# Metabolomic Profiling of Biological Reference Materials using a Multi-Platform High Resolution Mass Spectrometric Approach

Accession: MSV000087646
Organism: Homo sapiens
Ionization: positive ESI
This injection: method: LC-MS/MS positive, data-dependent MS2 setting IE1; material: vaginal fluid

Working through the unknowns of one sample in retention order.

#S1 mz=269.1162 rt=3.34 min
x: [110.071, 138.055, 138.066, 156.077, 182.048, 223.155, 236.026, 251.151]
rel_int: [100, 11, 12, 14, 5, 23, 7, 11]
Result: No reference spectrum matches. Formula candidates: C12H18ClN4O+ (score 0.16, explains 50%). Fragments with one fitting formula: 138.066 C6H8N3O+, 110.071 C5H8N3+.

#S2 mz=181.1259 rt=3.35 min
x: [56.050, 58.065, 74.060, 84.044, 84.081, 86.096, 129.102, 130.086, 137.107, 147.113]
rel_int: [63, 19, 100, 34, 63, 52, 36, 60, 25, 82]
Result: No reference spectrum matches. Formula: undetermined.

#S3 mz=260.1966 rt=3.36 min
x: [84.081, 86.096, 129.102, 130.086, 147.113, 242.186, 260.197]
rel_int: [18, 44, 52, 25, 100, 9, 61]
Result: Likely formula C12H25N3O3 ([M+H]+, ion C12H26N3O3+). Likely class: Carboxylic acids and derivatives.
Candidates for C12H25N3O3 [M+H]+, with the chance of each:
20% isoleucyl-lysine, CCC(C)C(N)C(=O)NC(CCCCN)C(=O)O
12% leucyllysine, CC(C)CC(N)C(=O)NC(CCCCN)C(=O)O
68% not listed
Fragment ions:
84.081 C5H10N+
86.096 C5H12N+
129.102 C6H13N2O+
130.086 C6H12NO2+
147.113 C6H15N2O2+
242.186 C12H24N3O2+ (H2O lost)
260.197 C12H26N3O3+ (precursor)

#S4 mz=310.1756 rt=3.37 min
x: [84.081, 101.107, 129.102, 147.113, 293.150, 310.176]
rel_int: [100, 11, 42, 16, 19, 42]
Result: Tentatively H-Lys-Tyr-OH, NCCCCC(N)C(=O)NC(Cc1ccc(O)cc1)C(=O)O or a related isomer (C15H23N3O4, [M+H]+). Likely class: Carboxylic acids and derivatives.
Candidates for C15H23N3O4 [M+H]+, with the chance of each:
57% H-Lys-Tyr-OH, NCCCCC(N)C(=O)NC(Cc1ccc(O)cc1)C(=O)O
7% tyrosyllysine, NCCCCC(NC(=O)C(N)Cc1ccc(O)cc1)C(=O)O
36% not listed
Fragment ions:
84.081 C5H10N+
101.107 C5H13N2+
129.102 C6H13N2O+
147.113 C6H15N2O2+
293.150 C15H21N2O4+ (NH3 lost)
310.176 C15H24N3O4+ (precursor)

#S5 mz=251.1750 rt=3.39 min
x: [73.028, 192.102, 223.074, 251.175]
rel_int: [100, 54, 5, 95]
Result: Best ion formula, uncertain: C14H23N2O2+.
Candidates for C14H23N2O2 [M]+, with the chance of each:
34% 2-[(2S)-2-amino-3-phenylpropanoyl]oxyethyl-trimethylazanium, C[N+](C)(C)CCOC(=O)C(N)Cc1ccccc1
66% not listed
Fragment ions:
73.028 C3H5O2+
192.102 C11H14NO2+ (C3H9N lost)
251.175 C14H23N2O2+ (precursor)

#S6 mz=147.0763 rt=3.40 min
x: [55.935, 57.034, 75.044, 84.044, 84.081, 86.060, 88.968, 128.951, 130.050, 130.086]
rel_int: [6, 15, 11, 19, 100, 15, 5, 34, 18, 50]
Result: The ion is C5H11N2O3+. May be an in-source fragment.

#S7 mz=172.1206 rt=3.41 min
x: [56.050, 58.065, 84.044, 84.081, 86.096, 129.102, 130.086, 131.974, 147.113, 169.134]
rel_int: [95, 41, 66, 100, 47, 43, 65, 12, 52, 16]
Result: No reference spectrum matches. Formula: undetermined. Fragments with one fitting formula: 130.086 C6H12NO2+, 129.102 C6H13N2O+.

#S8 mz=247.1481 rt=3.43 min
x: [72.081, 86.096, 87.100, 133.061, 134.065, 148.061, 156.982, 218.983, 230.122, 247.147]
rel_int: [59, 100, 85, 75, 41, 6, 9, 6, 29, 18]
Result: Likely formula C10H19N3O4 ([M+H]+, ion C10H20N3O4+). The selected precursor is its M+1 isotope peak.

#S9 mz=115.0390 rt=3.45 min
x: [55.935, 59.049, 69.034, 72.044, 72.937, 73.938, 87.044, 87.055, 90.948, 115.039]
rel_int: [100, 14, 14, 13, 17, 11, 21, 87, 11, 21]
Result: The ion is C5H7O3+. A better scan would help confirm this. Some main peaks are unassigned, so the spectrum may be mixed.

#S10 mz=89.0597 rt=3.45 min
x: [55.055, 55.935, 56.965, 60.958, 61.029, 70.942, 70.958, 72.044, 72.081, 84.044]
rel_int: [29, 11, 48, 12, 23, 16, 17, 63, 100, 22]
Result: Likely formula C4H8O2 ([M+H]+, ion C4H9O2+). Some main peaks are unassigned, so the spectrum may be mixed.

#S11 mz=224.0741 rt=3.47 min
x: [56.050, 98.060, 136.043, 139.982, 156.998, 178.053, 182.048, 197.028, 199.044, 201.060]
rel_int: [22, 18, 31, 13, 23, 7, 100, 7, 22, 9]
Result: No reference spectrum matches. Formula: undetermined. Fragments with one fitting formula: 98.060 C5H8NO+, 56.050 C3H6N+.

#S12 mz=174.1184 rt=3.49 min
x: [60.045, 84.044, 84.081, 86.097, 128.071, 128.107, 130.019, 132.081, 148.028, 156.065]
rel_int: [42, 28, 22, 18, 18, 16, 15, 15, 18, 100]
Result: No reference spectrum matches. Formula: undetermined.

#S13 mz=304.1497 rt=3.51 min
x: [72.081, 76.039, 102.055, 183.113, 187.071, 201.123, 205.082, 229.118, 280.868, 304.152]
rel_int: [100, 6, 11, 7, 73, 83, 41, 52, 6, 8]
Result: Tentatively Val-Glu-Gly, CC(C)C(N)C(=O)NC(CCC(=O)O)C(=O)NCC(=O)O or a related isomer (C12H21N3O6, [M+H]+). Likely class: Polypeptides.
Candidates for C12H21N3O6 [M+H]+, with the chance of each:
68% Val-Glu-Gly, CC(C)C(N)C(=O)NC(CCC(=O)O)C(=O)NCC(=O)O
32% not listed
Fragment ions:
72.081 C4H10N+
76.039 C2H6NO2+
102.055 C4H8NO2+
183.113 C9H15N2O2+
187.071 C7H11N2O4+
201.123 C9H17N2O3+
205.082 C7H13N2O5+ (C5H9NO lost)
229.118 C10H17N2O4+ (C2H5NO2 lost)
304.152 C12H22N3O6+ (precursor)

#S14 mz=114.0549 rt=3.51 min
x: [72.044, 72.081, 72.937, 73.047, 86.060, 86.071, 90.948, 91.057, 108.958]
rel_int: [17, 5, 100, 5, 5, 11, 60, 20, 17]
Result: The ion is C5H8NO2+. May be an in-source fragment. Some main peaks are unassigned, so the spectrum may be mixed.

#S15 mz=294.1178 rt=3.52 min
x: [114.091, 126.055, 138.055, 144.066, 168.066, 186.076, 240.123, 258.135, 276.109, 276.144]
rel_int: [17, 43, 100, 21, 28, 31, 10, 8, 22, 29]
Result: Likely N-Acetylmuramic Acid, CC(=O)NC1C(O)OC(CO)C(O)C1OC(C)C(=O)O or a close isomer (C11H19NO8, [M+H]+). Likely class: Organooxygen compounds.
Candidates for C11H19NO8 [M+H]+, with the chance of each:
55% N-Acetylmuramic Acid, CC(=O)NC1C(O)OC(CO)C(O)C1OC(C)C(=O)O
45% not listed
Fragment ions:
114.091 C6H12NO+
126.055 C6H8NO2+
138.055 C7H8NO2+
144.066 C6H10NO3+
168.066 C8H10NO3+
186.076 C8H12NO4+
276.109 C11H18NO7+ (H2O lost)
